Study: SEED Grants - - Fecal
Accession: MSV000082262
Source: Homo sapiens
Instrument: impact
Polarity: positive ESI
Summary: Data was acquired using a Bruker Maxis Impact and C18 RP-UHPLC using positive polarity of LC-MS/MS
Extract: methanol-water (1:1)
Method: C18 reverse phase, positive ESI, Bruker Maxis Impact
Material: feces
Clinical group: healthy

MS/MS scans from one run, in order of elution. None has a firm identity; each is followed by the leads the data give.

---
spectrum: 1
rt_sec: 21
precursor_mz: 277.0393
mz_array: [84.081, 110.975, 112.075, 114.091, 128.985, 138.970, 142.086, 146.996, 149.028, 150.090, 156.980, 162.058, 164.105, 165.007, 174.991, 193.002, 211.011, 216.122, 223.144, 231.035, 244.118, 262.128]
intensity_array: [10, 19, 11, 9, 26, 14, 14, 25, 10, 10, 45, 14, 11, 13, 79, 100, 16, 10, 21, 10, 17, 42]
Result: Reads as metal adduct ion. (p = 0.56)

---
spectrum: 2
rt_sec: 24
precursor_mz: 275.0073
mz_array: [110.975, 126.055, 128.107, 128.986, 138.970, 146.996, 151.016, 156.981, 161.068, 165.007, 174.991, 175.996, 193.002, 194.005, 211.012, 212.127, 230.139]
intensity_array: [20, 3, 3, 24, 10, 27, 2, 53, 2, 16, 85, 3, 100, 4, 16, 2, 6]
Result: Reads as metal adduct ion. (p = 0.84)

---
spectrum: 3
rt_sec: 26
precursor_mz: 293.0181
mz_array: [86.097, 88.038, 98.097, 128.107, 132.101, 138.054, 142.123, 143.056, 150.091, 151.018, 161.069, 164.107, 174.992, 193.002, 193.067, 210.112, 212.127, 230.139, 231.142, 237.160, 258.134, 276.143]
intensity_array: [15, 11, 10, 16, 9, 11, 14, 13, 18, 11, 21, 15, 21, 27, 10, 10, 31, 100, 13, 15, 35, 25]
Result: Fragments with one fitting formula: 88.038 C3H6NO2+, 86.097 C5H12N+.
